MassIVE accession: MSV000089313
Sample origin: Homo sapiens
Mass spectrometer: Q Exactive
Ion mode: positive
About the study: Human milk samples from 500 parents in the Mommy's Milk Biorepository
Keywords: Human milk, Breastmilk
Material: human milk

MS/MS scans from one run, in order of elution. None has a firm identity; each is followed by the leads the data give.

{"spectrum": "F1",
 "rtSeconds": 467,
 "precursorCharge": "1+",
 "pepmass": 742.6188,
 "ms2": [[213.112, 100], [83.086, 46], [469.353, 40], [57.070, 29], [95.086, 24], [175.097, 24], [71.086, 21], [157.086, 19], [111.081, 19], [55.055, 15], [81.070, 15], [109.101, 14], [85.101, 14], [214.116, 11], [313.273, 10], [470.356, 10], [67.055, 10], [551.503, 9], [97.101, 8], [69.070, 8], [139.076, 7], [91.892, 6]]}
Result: C43H84NO8+; most likely C43H80O8 as [M+NH4]+. No structure assigned. Likely class: Glycerolipids. (p = 0.96).
Peak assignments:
55.055: C4H7+
57.070: C4H9+
67.055: C5H7+
69.070: C5H9+
71.086: C5H11+
81.070: C6H9+
83.086: C6H11+
85.101: C6H13+
95.086: C7H11+
97.101: C7H13+
109.101: C8H13+
111.081: C7H11O+
139.076: C8H11O2+
157.086: C8H13O3+
175.097: C8H15O4+
213.112: C11H17O4+
313.273: C19H37O3+
469.353: C27H49O6+
551.503: C35H67O4+

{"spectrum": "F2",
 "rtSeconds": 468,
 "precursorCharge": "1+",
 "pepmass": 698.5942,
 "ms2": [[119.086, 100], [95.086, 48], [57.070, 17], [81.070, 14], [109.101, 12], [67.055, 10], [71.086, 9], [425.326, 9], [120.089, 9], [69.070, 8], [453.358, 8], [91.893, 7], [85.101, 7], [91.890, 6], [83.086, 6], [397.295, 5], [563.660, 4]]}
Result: Formula candidates: C41H80NO7+ (score 0.76, explains 82%). If right, neutral C41H79NO7, [M+H]+. If C41H80NO7+: fragment formulas: 453.358 C27H49O5+, 425.326 C25H45O5+, 397.295 C23H41O5+, 119.086 C9H11+, 109.101 C8H13+, 95.086 C7H11+, 85.101 C6H13+, 83.086 C6H11+, 81.070 C6H9+, 71.086 C5H11+, 69.070 C5H9+, 67.055 C5H7+, 57.070 C4H9+.

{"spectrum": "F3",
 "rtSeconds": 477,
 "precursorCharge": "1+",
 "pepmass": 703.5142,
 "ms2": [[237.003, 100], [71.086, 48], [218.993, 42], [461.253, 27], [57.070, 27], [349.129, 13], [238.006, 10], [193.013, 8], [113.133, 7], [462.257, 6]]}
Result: Tentatively tetrakis(2-ethylhexyl) benzene-1,2,3,4-tetracarboxylate, CCCCC(CC)COC(=O)c1ccc(C(=O)OCC(CC)CCCC)c(C(=O)OCC(CC)CCCC)c1C(=O)OCC(CC)CCCC or a related isomer (C42H70O8, [M+H]+). (p = 0.51).
Peak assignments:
57.070: C4H9+
71.086: C5H11+
113.133: C8H17+
193.013: C9H5O5+
349.129: C18H21O7+
461.253: C26H37O7+
Candidates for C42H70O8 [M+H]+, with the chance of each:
30% tetrakis(2-ethylhexyl) benzene-1,2,4,5-tetracarboxylate, CCCCC(CC)COC(=O)c1cc(C(=O)OCC(CC)CCCC)c(C(=O)OCC(CC)CCCC)cc1C(=O)OCC(CC)CCCC
11% tetraoctyl benzene-1,2,4,5-tetracarboxylate, CCCCCCCCOC(=O)c1cc(C(=O)OCCCCCCCC)c(C(=O)OCCCCCCCC)cc1C(=O)OCCCCCCCC
8% tetrakis(2-ethylhexyl) benzene-1,2,3,4-tetracarboxylate, CCCCC(CC)COC(=O)c1ccc(C(=O)OCC(CC)CCCC)c(C(=O)OCC(CC)CCCC)c1C(=O)OCC(CC)CCCC
7% tetrakis(6-methylheptyl) benzene-1,2,4,5-tetracarboxylate, CC(C)CCCCCOC(=O)c1cc(C(=O)OCCCCCC(C)C)c(C(=O)OCCCCCC(C)C)cc1C(=O)OCCCCCC(C)C
5% tetrakis(6-methylheptyl) benzene-1,2,3,4-tetracarboxylate, CC(C)CCCCCOC(=O)c1ccc(C(=O)OCCCCCC(C)C)c(C(=O)OCCCCCC(C)C)c1C(=O)OCCCCCC(C)C
39% none of these

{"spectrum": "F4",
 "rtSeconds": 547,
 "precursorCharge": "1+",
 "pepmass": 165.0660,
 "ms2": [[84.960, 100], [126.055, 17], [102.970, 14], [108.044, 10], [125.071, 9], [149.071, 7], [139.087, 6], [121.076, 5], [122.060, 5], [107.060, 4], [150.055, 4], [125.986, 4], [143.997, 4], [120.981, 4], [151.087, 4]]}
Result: Ion formula probably C8H9N2O2+. Some main peaks are unassigned, so the spectrum may be mixed.
